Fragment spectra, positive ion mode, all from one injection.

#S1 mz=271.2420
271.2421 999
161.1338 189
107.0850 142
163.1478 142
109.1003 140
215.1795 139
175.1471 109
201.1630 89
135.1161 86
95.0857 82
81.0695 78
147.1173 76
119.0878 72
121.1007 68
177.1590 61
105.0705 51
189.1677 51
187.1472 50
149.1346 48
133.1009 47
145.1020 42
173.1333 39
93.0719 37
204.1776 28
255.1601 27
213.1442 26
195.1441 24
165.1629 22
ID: Ion formula C20H31+; adduct and structure open. (p = 1.00). RT = 1128 s

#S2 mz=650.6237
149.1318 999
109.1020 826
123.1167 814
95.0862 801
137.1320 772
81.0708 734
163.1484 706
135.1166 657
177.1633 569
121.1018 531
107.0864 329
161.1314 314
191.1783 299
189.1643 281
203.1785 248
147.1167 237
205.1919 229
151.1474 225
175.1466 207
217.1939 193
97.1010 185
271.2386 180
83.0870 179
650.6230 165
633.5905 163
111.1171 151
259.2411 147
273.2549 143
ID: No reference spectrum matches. Formula candidates: C45H80NO+ (score 0.61, explains 93%). Top candidate: [M+NH4]+ of C45H76O. Low-mass fragments fit 137.1320 C10H17+, 109.1020 C8H13+, 107.0864 C8H11+, 95.0862 C7H11+, 81.0708 C6H9+. RT = 1173 s

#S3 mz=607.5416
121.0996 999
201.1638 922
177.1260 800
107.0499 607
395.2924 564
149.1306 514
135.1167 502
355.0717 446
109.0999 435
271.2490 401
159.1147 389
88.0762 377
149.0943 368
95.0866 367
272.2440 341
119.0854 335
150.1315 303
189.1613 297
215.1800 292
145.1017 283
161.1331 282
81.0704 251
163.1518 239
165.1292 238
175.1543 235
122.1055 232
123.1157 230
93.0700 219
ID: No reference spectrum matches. No formula scored well. Low-mass fragments fit 145.1017 C11H13+, 119.0854 C9H11+, 107.0499 C7H7O+, 95.0866 C7H11+, 88.0762 C4H10NO+. RT = 1138 s

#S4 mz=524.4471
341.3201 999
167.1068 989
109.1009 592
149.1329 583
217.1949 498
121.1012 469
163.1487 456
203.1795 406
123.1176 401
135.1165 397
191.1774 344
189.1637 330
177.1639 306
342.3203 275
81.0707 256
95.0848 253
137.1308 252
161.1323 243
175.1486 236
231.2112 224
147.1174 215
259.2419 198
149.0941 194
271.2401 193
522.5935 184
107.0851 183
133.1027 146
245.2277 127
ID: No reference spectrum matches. Formula candidates: C35H58NO2+ (score 0.74, explains 87%). Low-mass fragments fit 161.1323 C12H17+, 147.1174 C11H15+, 109.1009 C8H13+, 107.0851 C8H11+, 81.0707 C6H9+. RT = 1141 s

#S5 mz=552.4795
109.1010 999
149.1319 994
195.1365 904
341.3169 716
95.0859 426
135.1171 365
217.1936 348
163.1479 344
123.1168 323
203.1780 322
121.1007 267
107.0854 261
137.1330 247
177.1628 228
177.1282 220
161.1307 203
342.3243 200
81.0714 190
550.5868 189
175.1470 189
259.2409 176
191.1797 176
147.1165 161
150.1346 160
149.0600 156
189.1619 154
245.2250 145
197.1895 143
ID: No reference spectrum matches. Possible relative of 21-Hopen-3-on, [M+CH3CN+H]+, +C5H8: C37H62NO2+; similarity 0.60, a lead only. Formula candidates: C37H62NO2+ (score 0.70, explains 78%). Low-mass fragments fit 147.1165 C11H15+, 137.1330 C10H17+, 109.1010 C8H13+, 107.0854 C8H11+, 95.0859 C7H11+. RT = 1197 s

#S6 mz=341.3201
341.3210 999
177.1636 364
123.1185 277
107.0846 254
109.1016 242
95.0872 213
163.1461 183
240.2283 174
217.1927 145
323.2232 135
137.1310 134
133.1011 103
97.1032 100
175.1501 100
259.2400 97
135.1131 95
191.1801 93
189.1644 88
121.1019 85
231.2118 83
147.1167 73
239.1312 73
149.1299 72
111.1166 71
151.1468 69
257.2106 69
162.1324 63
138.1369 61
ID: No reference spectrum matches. No formula scored well. Low-mass fragments fit 147.1167 C11H15+, 133.1011 C10H13+, 111.1166 C8H15+, 109.1016 C8H13+. RT = 1132 s

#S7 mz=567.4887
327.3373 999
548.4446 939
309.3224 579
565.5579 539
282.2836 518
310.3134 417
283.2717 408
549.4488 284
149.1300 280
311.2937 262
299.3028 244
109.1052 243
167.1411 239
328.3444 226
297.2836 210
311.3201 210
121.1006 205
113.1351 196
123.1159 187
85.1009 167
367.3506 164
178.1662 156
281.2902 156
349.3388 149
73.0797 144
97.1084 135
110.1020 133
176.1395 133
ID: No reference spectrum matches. No formula scored well. Low-mass fragments fit 85.1009 C6H13+. RT = 1174 s

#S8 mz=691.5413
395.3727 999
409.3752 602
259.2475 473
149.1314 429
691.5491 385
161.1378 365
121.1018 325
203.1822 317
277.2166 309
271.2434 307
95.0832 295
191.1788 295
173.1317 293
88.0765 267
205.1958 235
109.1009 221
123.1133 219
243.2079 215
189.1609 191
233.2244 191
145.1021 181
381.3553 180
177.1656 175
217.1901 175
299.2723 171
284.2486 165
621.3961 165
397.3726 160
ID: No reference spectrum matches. No formula scored well. Low-mass fragments fit 145.1021 C11H13+, 109.1009 C8H13+, 88.0765 C4H10NO+. RT = 1190 s

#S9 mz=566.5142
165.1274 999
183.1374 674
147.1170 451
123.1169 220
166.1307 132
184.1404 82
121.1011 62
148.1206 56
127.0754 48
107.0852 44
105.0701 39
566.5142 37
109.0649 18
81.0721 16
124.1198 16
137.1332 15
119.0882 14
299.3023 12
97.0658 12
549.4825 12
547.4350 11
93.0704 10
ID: Tentative composition C35H68NO4+. (p = 0.51). RT = 1137 s

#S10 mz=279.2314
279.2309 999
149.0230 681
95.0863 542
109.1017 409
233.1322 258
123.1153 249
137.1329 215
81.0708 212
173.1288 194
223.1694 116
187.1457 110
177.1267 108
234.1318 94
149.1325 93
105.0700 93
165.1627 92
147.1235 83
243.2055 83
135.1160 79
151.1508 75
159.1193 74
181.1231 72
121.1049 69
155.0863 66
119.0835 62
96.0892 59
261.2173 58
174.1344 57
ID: Ion formula C18H31O2+; adduct and structure open. (p = 0.99). RT = 1102 s

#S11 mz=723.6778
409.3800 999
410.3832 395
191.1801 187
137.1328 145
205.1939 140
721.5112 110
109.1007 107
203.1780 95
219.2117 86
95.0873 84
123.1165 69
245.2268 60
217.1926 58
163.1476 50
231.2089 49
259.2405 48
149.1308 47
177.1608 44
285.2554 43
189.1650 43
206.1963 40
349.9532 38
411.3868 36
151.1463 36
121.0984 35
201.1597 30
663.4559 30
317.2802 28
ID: Tentative composition C48H87N2O2+. Another ion of the same compound would help confirm this. (p = 0.79). RT = 1171 s

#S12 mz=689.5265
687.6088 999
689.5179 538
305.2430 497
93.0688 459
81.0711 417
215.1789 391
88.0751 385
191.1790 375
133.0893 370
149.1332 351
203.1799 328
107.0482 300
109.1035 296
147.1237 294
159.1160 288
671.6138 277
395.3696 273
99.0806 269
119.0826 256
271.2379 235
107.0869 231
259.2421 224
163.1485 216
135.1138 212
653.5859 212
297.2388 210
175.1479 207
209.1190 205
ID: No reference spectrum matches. No formula scored well. Low-mass fragments fit 147.1237 C5H15N4O+, 88.0751 C4H10NO+. RT = 1145 s

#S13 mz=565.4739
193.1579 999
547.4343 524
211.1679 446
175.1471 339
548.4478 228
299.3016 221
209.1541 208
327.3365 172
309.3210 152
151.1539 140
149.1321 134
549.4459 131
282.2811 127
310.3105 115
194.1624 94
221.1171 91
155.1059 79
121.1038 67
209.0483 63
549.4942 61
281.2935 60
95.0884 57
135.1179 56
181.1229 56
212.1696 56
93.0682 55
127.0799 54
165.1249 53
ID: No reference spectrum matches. Formula candidates: C37H61N2O2+ (score 0.66, explains 64%). Mass differences fit NH3 to 548.4478. RT = 1130 s

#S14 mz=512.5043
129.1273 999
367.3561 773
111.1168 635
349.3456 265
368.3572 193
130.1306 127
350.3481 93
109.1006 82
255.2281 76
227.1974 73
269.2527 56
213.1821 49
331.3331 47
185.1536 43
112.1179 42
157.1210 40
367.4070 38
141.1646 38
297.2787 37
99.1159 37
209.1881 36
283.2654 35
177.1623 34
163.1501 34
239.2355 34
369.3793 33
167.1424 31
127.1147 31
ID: Tentative composition C32H66NO3+. (p = 0.81). RT = 1143 s

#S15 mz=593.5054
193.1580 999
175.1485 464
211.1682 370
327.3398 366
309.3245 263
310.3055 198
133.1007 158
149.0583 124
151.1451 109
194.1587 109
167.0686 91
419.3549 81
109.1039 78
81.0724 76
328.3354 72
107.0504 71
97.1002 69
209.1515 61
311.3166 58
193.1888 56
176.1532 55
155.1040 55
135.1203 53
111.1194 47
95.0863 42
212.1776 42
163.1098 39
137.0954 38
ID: Tentative composition C39H65N2O2+. Another ion of the same compound would help confirm this. (p = 0.75). RT = 1197 s

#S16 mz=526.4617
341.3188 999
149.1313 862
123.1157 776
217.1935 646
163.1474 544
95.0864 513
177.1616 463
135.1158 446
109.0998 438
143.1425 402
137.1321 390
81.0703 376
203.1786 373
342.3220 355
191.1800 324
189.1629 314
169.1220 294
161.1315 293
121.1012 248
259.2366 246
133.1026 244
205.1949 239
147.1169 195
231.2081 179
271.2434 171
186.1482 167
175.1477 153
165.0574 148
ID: Tentative composition C35H60NO2+. (p = 0.57). RT = 1174 s

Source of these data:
Source given for the study: eudicotyledons
Instrument: Maxis II q-TOF
Preparation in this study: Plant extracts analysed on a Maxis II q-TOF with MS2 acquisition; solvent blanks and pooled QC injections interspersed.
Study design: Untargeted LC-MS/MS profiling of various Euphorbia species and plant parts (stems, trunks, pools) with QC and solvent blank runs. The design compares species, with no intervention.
Material: stem
Title: Various plant parts
Keywords: Euphorbia, LC-MS
Repository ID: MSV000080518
